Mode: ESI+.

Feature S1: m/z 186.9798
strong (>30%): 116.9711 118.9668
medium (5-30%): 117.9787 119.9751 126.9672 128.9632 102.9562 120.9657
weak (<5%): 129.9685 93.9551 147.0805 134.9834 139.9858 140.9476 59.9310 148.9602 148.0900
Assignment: Reads as inorganic or metal-containing ion. Estimated probability 0.80. Eluted at 10.6 min.

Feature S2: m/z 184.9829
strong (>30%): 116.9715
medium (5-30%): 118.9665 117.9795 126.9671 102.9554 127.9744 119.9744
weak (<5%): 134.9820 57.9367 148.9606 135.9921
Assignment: Reads as inorganic or metal-containing ion. Estimated probability 0.80. Eluted at 10.9 min.

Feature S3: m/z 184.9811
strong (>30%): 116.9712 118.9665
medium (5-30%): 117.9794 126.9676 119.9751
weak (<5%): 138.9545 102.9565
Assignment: Reads as inorganic or metal-containing ion. Estimated probability 0.80. Eluted at 11.6 min.

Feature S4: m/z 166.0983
strong (>30%): 124.0869 [C6H10N3+ (loss of C2H2O)]
medium (5-30%): 107.0601 [C6H7N2+ (loss of C2H5NO)] 148.0854 123.0930 125.0865 123.0783 [C6H9N3+•] 83.0609 [C4H7N2+ (loss of C4H5NO)] 147.0924 122.0713 [C6H8N3+ (loss of C2H4O)] 149.0793 108.0544 [C5H6N3+ (loss of C3H6O)] 96.0676
Assignment: Likely formula C8H11N3O ([M+H]+, ion C8H12N3O+). Estimated probability 0.81. Eluted at 12.1 min.
Candidates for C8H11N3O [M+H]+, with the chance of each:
  0.06 N-(2,4-diaminophenyl)acetamide, CC(=O)Nc1ccc(N)cc1N
  0.05 CC(=O)Nc1ccc(C)c(N)n1 (in silico)
  0.04 CC(=O)Nc1nc(N)ccc1C (in silico)
  0.04 CC(=O)Nc1cc(C)cc(N)n1 (in silico)
  0.81 none of these

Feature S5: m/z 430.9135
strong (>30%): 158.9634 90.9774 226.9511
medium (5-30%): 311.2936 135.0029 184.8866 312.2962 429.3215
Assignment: Reads as salt cluster ion (C6H6O12Na7+). Estimated probability 0.84. Eluted at 12.2 min.

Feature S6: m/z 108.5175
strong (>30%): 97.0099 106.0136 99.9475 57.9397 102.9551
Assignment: Reads as inorganic or metal-containing ion. A better scan would help confirm this. Estimated probability 0.78. Eluted at 12.2 min.

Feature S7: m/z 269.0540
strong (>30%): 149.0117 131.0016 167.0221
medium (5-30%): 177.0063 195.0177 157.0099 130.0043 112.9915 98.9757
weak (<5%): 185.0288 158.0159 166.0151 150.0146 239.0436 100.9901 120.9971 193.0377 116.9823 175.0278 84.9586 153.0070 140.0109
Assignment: Reads as metal adduct ion. Estimated probability 0.70. Eluted at 12.3 min.

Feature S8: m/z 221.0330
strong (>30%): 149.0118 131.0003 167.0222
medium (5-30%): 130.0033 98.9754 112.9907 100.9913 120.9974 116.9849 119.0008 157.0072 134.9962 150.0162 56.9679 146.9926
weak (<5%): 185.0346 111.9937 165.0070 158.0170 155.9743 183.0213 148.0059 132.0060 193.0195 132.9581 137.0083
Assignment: Reads as calcium adduct ion (CaC6H13O6+). Estimated probability 0.74. Eluted at 12.3 min.

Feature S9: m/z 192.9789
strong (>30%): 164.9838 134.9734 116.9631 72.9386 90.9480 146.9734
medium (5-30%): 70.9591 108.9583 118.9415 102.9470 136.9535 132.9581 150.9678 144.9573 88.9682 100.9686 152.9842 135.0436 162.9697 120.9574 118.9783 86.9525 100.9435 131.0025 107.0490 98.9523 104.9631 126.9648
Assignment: Reads as inorganic or metal-containing ion. Estimated probability 0.80. Eluted at 12.4 min.

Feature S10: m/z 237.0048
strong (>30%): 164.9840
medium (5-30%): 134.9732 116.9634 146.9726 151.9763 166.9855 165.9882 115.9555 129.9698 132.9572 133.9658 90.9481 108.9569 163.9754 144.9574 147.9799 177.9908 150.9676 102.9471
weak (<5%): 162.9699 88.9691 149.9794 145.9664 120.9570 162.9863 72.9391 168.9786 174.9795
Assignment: Reads as inorganic or metal-containing ion. Estimated probability 0.80. Eluted at 12.4 min.

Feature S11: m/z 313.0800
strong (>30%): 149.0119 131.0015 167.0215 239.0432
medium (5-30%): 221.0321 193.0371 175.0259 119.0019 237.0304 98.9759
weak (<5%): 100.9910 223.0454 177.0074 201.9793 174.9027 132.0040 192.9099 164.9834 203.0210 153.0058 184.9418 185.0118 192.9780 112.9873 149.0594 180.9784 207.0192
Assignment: Reads as metal adduct ion. Estimated probability 0.83. Eluted at 12.4 min.

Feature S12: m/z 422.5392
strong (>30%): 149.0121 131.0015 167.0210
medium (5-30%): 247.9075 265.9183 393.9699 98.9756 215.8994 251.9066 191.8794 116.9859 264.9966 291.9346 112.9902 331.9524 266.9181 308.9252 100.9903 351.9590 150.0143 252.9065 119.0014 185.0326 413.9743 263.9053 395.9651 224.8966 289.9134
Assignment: Reads as inorganic or metal-containing ion. Estimated probability 0.65. Eluted at 12.4 min.

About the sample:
Source given for the study: food metagenome
MS platform: maXis
Study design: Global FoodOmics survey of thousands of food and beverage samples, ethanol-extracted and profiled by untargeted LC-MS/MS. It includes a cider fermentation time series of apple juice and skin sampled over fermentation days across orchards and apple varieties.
Material: supernatant from fermenting juice
Time: day 21 of fermentation
Method: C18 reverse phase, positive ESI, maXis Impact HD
Extract: methanol
Strain: apple variety Ribston Pippen
Latitude and longitude as deposited: 33.07 N, 116.59 W
Dataset: GFOP - Food - Plate1-26;28
Tags: Food, Global FoodOmics, GFOP, Beverage
